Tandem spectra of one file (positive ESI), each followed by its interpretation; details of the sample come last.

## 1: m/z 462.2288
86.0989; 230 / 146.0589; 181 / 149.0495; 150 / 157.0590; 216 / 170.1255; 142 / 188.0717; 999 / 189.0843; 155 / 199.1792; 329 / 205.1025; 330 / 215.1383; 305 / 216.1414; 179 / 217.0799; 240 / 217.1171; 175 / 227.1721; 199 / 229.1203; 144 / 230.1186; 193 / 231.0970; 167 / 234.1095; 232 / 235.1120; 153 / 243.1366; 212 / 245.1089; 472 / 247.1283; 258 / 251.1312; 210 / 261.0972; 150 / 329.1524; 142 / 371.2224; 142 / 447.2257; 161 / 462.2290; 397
Formula: undetermined. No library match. Observed at 2.6 min.

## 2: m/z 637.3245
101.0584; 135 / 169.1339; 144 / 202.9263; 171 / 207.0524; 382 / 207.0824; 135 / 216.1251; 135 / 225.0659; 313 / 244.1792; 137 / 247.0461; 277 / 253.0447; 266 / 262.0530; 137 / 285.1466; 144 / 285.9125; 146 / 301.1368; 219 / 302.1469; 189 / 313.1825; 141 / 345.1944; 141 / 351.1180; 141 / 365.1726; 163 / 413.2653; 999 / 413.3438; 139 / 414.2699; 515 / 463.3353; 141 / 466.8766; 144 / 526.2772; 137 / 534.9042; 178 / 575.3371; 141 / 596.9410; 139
Small ions: 169.1339 C9H17N2O+. Formula: undetermined. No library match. Observed at 4.9 min.

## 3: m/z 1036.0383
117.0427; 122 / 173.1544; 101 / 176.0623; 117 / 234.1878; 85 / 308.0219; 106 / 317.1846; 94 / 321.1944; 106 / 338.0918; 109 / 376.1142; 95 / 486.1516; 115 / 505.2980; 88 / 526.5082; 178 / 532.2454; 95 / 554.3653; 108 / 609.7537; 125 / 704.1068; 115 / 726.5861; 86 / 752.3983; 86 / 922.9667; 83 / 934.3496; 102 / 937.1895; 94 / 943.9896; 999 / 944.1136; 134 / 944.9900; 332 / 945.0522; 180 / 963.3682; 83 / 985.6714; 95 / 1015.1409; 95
Small ions: 173.1544 C10H21O2+. Formula: undetermined. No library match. Observed at 5.2 min.

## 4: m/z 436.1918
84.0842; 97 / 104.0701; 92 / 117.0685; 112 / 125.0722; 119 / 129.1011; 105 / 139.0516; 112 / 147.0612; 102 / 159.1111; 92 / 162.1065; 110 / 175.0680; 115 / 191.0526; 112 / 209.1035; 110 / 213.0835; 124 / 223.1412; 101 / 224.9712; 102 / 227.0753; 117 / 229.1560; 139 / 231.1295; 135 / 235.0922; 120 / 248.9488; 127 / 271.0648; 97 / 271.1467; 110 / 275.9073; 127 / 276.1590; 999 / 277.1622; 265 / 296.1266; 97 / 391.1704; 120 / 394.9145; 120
Precursor loses CH3NO to 391.1704. Small ions: 104.0701 C4H10NO2+. Formula: undetermined. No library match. Observed at 5.2 min.

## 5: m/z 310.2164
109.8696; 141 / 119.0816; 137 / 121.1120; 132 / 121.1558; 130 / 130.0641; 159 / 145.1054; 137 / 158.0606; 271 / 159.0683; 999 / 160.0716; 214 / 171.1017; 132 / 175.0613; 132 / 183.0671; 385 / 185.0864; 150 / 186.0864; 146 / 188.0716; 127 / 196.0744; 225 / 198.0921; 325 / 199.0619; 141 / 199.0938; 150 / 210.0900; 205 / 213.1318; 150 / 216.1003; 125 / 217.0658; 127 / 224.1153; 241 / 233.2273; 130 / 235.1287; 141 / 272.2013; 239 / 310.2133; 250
Ion formula C21H28NO+; adduct and structure open. Much of the strong signal is not assigned to this ion. Observed at 6.7 min.

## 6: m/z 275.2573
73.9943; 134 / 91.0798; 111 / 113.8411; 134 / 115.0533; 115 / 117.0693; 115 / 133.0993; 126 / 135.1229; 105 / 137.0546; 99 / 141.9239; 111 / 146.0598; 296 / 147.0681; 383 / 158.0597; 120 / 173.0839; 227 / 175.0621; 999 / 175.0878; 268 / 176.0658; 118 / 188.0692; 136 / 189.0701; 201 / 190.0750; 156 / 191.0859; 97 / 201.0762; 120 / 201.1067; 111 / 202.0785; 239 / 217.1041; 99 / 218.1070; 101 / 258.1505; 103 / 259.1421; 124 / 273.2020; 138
Formula: undetermined. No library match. Observed at 9.0 min.

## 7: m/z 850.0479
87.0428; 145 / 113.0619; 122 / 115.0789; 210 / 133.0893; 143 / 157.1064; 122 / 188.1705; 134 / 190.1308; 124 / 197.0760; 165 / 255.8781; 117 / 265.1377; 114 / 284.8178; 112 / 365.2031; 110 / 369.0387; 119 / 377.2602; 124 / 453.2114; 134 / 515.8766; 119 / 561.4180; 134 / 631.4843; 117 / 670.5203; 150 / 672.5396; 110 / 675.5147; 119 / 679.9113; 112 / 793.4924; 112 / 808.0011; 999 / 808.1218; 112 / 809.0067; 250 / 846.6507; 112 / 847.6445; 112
Precursor loses C3H6 to 808.0011. Small ions: 87.0428 C4H7O2+. Formula: undetermined. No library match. Observed at 9.7 min.

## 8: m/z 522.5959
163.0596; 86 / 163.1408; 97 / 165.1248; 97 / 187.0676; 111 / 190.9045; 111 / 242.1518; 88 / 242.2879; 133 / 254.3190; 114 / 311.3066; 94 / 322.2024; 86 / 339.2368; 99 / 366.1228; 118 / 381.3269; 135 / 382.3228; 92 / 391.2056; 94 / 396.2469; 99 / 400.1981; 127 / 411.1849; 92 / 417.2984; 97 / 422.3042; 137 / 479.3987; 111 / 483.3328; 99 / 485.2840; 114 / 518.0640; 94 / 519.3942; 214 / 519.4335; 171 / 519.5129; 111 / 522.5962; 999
Ion formula probably C36H76N+. Much of the strong signal is not assigned to this ion. Observed at 10.2 min.

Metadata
Organism listed for the study: Homo sapiens
Acquired on: maXis
Preparation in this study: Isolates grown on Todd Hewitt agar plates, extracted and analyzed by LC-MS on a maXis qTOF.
Medium: Todd Hewitt agar
Material: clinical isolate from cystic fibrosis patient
Study: CF Strains Todd Hewitt Agar
MassIVE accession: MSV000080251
